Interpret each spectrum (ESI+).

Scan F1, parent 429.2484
55.0539 3; 83.0851 35 = C6H11+; 93.0694 5 = C7H9+; 97.1008 35 = C7H13+; 107.0851 17 = C8H11+; 111.0800 54 = C7H11O+; 121.0644 3; 125.0957 100 = C8H13O+; 129.0906 12 = C7H13O2+; 135.0801 19 = C9H11O+; 139.0750 35 = C8H11O2+; 143.1063 24 = C8H15O2+; 153.0905 24 = C9H13O2+; 157.0856 49 = C8H13O3+; 157.1218 12 = C9H17O2+; 171.1013 14 = C9H15O3+; 185.1170 3; 189.1117 71 = C9H17O4+; 203.1273 56 = C10H19O4+; 429.2485 27 = precursor
Result: C22H37O8+; most likely C22H36O8 as [M+H]+. No structure assigned. tR 527 s.

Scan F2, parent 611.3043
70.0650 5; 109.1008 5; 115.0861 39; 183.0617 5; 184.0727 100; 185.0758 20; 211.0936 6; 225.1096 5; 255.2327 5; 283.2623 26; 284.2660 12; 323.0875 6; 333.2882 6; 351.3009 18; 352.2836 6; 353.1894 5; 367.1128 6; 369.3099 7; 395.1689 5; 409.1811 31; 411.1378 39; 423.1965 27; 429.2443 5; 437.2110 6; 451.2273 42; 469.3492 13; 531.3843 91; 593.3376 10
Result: Fragments with one fitting formula: 115.0861 C5H11N2O+, 109.1008 C8H13+, 70.0650 C4H8N+. tR 580 s.

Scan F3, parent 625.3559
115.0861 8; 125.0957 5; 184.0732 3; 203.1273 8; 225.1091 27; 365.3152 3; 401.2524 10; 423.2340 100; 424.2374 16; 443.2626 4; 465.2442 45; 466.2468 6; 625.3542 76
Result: Fragments with one fitting formula: 125.0957 C8H13O+, 115.0861 C5H11N2O+. Tentative formulas, best first: C29H49N6O9+ (93% of fragment height). tR 583 s.

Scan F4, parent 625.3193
115.0860 8; 125.0956 4; 183.0621 10 = C7H12NaO4+; 203.1269 9 = C10H19O4+; 225.1089 16 = C10H18NaO4+; 401.2154 10 = C20H33O8+; 423.1972 100 = C20H32NaO8+; 424.2007 20; 437.2129 4; 443.2617 5 = C23H39O8+; 451.2273 4; 465.2439 83 = C23H38NaO8+; 466.2472 17; 625.3163 65 = precursor
Result: Best ion formula, uncertain: C30H50NaO12+. tR 589 s.

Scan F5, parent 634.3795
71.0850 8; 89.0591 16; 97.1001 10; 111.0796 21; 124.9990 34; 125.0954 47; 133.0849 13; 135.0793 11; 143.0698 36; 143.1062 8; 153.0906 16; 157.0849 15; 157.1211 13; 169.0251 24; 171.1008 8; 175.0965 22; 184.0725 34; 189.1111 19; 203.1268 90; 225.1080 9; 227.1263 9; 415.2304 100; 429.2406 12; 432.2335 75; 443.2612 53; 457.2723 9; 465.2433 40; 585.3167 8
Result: Fragments with one fitting formula: 171.1008 C9H15O3+, 157.0849 C8H13O3+, 153.0906 C9H13O2+, 143.1062 C8H15O2+, 143.0698 C7H11O3+, 125.0954 C8H13O+, 111.0796 C7H11O+, 89.0591 C4H9O2+, 71.0850 C5H11+. tR 599 s.

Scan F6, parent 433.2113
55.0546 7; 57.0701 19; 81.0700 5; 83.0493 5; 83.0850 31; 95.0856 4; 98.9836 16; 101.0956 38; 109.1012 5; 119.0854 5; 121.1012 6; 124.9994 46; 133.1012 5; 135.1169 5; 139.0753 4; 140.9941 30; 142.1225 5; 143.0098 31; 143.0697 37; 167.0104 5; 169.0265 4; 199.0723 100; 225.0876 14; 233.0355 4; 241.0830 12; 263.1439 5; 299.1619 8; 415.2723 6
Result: Fragments with one fitting formula: 143.0697 C7H11O3+, 142.1225 C8H16NO+, 101.0956 C6H13O+, 83.0850 C6H11+. tR 602 s.

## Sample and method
Source given for the study: environmental samples
Instrument: LTQ Orbitrap Elite
Sample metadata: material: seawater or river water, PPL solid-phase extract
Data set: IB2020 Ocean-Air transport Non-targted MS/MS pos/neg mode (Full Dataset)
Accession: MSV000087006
